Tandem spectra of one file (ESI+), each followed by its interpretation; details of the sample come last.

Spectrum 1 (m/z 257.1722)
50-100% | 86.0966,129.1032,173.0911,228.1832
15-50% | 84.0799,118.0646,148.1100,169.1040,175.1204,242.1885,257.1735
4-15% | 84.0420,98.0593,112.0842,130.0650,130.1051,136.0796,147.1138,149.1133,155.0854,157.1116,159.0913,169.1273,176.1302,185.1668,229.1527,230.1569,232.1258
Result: Fragments with one fitting formula: 118.0646 C8H8N+, 86.0966 C5H12N+, 84.0799 C5H10N+. Commonly read as 86.0966 (leucine or isoleucine immonium), 84.0799 (lysine or pipecolate immonium), though other structures fit. RT 1.4 min.

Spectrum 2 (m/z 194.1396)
50-100% | 86.0961 [C5H12N+]
15-50% | 84.0805 [C5H10N+],98.0589,112.0860 [C5H10N3+ (C4H6N2 lost)],132.1003,157.1078
4-15% | 96.0804 [C6H10N+ (C3H6N4 lost)],97.0750 [C5H9N2+ (C4H7N3 lost)],99.0629,107.0473,115.0934,116.0763,118.0914,120.0783,123.0926 [C7H11N2+ (C2H5N3 lost)],124.1156,124.9330,126.1192,129.1149,133.0289,140.0823,141.1124 [C6H13N4+ (C3H3N lost)],147.0988,148.9824,156.1307,169.0816,169.1340,174.1392
Result: Likely formula C9H15N5 ([M+H]+, ion C9H16N5+). This scan alone may not settle the call. (p = 0.81). RT 1.4 min.

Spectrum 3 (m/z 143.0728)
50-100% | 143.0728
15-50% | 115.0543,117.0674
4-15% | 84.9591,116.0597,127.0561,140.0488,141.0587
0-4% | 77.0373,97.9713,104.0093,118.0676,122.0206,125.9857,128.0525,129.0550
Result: Fragments with one fitting formula: 115.0543 C9H7+. RT 1.4 min.

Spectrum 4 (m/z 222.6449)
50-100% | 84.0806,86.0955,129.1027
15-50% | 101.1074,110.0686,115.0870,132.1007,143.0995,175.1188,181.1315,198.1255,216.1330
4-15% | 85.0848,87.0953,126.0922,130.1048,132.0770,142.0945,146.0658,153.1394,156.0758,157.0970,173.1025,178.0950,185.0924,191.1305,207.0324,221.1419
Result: Not annotated. RT 1.4 min.

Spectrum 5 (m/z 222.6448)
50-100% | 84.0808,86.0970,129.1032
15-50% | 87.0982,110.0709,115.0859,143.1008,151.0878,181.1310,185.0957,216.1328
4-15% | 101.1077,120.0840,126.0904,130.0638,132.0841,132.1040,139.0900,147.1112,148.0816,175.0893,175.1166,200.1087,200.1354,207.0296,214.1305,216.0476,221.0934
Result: Unknown. RT 1.4 min.

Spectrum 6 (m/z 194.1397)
50-100% | 86.0959 [C5H12N+]
15-50% | 98.0602 [C5H8NO+ (C3H12O3 lost)],112.0864,132.1022 [C6H14NO2+ (C2H6O2 lost)],157.1087
4-15% | 85.0631,89.0609,113.0901,115.0858,119.0727,124.1125,129.0996,135.0431,136.0430,136.0990,138.1305,143.0210,146.9396,152.0923 [C5H14NO4+ (C3H6 lost)],156.1238,159.0914,167.1426,169.1339,169.9659,175.1232,177.1237,179.0706,185.1014
Result: Ion formula probably C8H20NO4+. This scan alone may not settle the call. (p = 0.82). RT 1.4 min.

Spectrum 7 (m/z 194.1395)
50-100% | 86.0958 [C5H12N+],132.1019 [C6H14NO2+ (C2H6O2 lost)]
15-50% | 124.1127,157.1088
4-15% | 87.0436 [C4H7O2+],87.1020,96.0789,98.0609 [C5H8NO+ (C3H12O3 lost)],112.0874,114.1021,115.0971,119.0876,120.0829,125.1187,130.0480,136.0950,139.0512,140.0792,147.1159,158.1205,164.0941,166.1087,169.1339,174.1339,178.0858
0-4% | 105.0726,118.0935,132.0685
Result: Ion formula probably C8H20NO4+. This scan alone may not settle the call. (p = 0.82). RT 1.4 min.

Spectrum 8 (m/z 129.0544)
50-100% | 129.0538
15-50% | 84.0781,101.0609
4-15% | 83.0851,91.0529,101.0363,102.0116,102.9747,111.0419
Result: Ion formula C6H9O3+; adduct and structure open. This scan alone may not settle the call. RT 1.4 min.

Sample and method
Species: Eggerthella lenta
Instrument: maXis
Preparation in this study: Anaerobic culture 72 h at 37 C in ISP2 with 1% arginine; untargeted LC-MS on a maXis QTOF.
Method: maXis
Medium: ISP2 with 1% arginine
Time: 72 h
Setting: anaerobic, 37 C
Strain: 22C
Dataset: UCSF E lenta cultures of 30 isolates
